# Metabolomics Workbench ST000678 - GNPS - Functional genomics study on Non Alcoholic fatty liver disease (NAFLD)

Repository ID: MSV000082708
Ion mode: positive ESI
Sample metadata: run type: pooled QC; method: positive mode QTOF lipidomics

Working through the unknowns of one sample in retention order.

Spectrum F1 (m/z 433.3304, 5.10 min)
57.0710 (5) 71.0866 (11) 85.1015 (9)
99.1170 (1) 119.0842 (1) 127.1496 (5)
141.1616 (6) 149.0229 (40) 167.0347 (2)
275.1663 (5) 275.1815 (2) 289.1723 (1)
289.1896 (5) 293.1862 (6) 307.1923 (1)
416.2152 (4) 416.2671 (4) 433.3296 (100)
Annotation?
Ion C27H45O4+, likely [M+H]+ of C27H44O4; structure open. Likely class: Benzene and substituted derivatives. This scan alone may not settle the call.
Chance of each structure for C27H44O4 [M+H]+: 2-O-decyl 1-O-nonyl benzene-1,2-dicarboxylate, CCCCCCCCCCOC(=O)c1ccccc1C(=O)OCCCCCCCCC (0.11) | other (0.89)
Annotated peaks: 433.3296 = precursor | 167.0347 = C8H7O4+ | 149.0229 = C8H5O3+ | 85.1015 = C6H13+

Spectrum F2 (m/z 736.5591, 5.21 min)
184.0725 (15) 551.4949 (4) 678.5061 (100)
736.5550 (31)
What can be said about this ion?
Tentative composition C44H71N7NaO+. This scan alone may not settle the call.
Annotated peaks: 736.5550 = precursor | 678.5061 = C42H65N5NaO+ (C2H6N2 lost) | 184.0725 = C10H11NNaO+

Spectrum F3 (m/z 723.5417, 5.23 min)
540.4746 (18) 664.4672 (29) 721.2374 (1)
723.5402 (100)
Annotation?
A weak lead: SM 34:2;O2, C39H77N2O6P, [M+Na]+.
Annotated peaks: 723.5402 = precursor | 664.4672 = C36H68NNaO6P+ (C3H9N lost)

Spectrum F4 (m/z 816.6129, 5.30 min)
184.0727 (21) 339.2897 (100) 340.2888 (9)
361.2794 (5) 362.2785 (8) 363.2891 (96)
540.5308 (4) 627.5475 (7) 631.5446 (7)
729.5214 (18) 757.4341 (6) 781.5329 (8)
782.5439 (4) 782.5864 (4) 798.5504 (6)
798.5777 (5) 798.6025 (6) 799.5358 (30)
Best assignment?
Tentative composition C45H87NO9P+. This scan alone may not settle the call.
Annotated peaks: 798.6025 = C45H85NO8P+ (H2O lost) | 627.5475 = C38H76O4P+ | 363.2891 = C23H39O3+ | 339.2897 = C21H39O3+ | 184.0727 = C5H15NO4P+

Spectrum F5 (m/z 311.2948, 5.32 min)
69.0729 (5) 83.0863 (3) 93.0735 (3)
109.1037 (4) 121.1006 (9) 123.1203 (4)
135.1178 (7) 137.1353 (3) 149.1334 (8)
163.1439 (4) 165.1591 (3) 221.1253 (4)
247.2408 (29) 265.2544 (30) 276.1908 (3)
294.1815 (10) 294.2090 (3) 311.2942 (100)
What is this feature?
The ion is C20H39O2+.

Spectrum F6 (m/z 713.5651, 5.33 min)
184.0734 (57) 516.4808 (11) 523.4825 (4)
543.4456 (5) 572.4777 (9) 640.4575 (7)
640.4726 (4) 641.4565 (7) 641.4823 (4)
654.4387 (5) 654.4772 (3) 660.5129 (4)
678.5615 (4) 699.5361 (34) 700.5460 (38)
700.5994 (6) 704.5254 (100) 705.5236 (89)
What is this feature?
Tentative composition C40H78N2O6P+.

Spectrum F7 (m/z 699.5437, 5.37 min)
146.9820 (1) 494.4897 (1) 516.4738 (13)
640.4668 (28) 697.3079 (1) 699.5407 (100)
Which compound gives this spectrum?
Ion C37H77N2NaO6P+, likely [M+Na]+ of C37H77N2O6P; structure open.
Annotated peaks: 699.5407 = precursor | 640.4668 = C34H68NNaO6P+ (C3H9N lost) | 516.4738 = C32H63NNaO2+

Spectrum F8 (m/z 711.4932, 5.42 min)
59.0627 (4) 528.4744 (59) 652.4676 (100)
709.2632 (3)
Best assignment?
Tentative composition C42H67N2O7+. This ion alone may not settle the call.
Annotated peaks: 652.4676 = C41H64O6+•

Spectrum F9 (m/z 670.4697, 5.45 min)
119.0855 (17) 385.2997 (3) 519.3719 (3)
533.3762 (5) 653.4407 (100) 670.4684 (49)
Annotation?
Ion C40H64NO7+, likely [M+NH4]+ of C40H60O7; structure open.
Chance of each structure for C40H60O7 [M+NH4]+: CCCCCCCCCCCCCCCCCC(=O)OCC(O)C1OC(c2ccc(C)cc2)OC2COC(c3ccc(C)cc3)OC21 (0.30) | CCCCCCCCCCCCCCCCCC(=O)OCC(O)C1OC(c2ccc(C)c(C)c2)OC2COC(c3ccccc3)OC21 (in silico) (0.03) | CCCCCCCCCCCCCCCC(=O)OCC(O)C1OC(c2ccc(CC)cc2)OC2COC(c3ccc(CC)cc3)OC21 (in silico) (0.03) | other (0.64)
Annotated peaks: 670.4684 = precursor | 653.4407 = C40H61O7+ (NH3 lost) | 119.0855 = C9H11+

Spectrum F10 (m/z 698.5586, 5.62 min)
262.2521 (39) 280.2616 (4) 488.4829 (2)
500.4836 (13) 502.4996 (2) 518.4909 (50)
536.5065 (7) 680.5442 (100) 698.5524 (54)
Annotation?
A weak lead: HexCer 34:2;O2, C40H75NO8, [M+H]+.
Annotated peaks: 698.5524 = precursor | 680.5442 = C40H74NO7+ (H2O lost) | 518.4909 = C34H64NO2+ | 500.4836 = C34H62NO+ | 262.2521 = C18H32N+

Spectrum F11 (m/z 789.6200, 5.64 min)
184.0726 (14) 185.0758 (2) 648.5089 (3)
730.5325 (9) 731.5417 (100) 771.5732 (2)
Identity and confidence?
Tentative composition C44H87NO8P+. The selected precursor is its M+1 isotope peak.

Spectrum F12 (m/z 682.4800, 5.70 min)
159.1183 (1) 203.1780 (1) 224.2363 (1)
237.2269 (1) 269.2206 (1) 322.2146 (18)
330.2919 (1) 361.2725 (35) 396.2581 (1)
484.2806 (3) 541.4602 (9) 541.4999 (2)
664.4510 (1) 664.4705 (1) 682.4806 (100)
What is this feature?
Tentative composition C38H69NO7P+.
Annotated peaks: 682.4806 = precursor | 541.4999 = C37H65O2+ | 541.4602 = C36H61O3+ | 484.2806 = C25H43NO6P+ | 361.2725 = C23H37O3+

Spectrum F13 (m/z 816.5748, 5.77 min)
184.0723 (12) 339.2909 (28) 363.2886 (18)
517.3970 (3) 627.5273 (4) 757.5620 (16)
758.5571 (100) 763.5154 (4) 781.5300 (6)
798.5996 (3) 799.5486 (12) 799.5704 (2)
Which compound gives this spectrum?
The ion is C44H83NO10P+. This scan alone may not settle the call.

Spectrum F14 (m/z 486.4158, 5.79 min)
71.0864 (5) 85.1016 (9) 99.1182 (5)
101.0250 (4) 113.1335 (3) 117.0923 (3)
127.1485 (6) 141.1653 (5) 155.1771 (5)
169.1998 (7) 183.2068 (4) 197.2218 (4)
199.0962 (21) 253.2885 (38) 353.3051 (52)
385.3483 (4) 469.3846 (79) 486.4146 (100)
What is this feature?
Small ions: 127.1485 C9H19+, 85.1016 C6H13+, 71.0864 C5H11+.

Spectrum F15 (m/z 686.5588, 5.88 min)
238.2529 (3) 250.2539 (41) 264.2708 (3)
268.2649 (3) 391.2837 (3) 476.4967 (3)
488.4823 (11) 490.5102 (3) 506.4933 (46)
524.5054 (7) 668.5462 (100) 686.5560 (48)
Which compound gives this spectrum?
A weak lead: HexCer 33:1;O2, C39H75NO8, [M+H]+.
Annotated peaks: 686.5560 = precursor | 668.5462 = C39H74NO7+ (H2O lost) | 524.5054 = C33H66NO3+ | 506.4933 = C33H64NO2+ | 488.4823 = C33H62NO+ | 250.2539 = C17H32N+

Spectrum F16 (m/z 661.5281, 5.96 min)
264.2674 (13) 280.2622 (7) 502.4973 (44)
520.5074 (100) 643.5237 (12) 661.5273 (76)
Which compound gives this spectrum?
Probably PE-Cer 34:1;O2, C36H73N2O6P, as [M+H]+.
Annotated peaks: 661.5273 = precursor | 520.5074 = C34H66NO2+ | 502.4973 = C34H64NO+ | 280.2622 = C18H34NO+ | 264.2674 = C18H34N+

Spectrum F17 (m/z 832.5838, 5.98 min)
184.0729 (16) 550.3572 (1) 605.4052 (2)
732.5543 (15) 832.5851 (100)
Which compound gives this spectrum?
Ion C48H83NO8P+, likely [M+H]+ of C48H82NO8P; structure open.
Annotated peaks: 832.5851 = precursor | 184.0729 = C5H15NO4P+

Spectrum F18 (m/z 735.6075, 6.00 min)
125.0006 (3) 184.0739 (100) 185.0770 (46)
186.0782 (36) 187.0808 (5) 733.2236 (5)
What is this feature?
A weak lead: PC O-33:0, C41H84NO7P, [M+H]+. The selected precursor is its M+1 isotope peak.

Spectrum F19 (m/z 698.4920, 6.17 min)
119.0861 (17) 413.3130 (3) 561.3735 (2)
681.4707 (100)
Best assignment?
Tentative composition C39H71NO7P+. The selected precursor is its M+2 isotope peak.

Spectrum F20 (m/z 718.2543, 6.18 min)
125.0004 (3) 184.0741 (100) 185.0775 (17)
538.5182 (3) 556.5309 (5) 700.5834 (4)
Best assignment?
Ranked ion formulas (unconfirmed): C29H45NNaO18+ (score 0.56, explains 66%). If right, neutral C29H45NO18, [M+Na]+.

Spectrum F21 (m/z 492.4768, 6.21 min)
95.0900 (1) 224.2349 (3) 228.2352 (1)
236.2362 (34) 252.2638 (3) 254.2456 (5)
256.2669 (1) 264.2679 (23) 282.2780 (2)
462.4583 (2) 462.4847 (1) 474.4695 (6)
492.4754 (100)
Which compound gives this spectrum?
Tentative composition C32H62NO2+. This ion alone may not settle the call.
Annotated peaks: 492.4754 = precursor | 282.2780 = C18H36NO+ | 264.2679 = C18H34N+ | 236.2362 = C16H30N+

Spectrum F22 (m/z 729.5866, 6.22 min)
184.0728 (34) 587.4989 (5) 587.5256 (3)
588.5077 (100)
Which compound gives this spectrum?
Tentative composition C41H82N2O6P+.

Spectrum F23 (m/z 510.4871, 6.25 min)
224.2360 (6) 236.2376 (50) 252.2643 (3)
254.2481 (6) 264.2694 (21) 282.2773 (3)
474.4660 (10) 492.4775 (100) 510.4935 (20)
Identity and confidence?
A weak lead: Cer 32:1;O2, C32H63NO3, [M+H]+.
Annotated peaks: 510.4935 = precursor | 492.4775 = C32H62NO2+ (H2O lost) | 474.4660 = C32H60NO+ (2 H2O lost) | 264.2694 = C18H34N+ | 254.2481 = C16H32NO+ | 236.2376 = C16H30N+ | 224.2360 = C15H30N+

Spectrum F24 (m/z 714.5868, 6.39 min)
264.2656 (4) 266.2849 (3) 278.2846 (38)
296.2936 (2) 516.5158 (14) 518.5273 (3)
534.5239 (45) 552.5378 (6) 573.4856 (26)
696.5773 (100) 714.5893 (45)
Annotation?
A weak lead: HexCer 35:1;O2, C41H79NO8, [M+H]+.
Annotated peaks: 714.5893 = precursor | 696.5773 = C41H78NO7+ (H2O lost) | 534.5239 = C35H68NO2+ | 516.5158 = C35H66NO+ | 278.2846 = C19H36N+

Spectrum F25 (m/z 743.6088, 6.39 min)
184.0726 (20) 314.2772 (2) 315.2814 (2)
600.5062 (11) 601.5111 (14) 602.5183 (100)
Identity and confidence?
Probably SM 37:2;O2, C42H83N2O6P, as [M+H]+. This scan alone may not settle the call.
Annotated peaks: 184.0726 = C5H15NO4P+
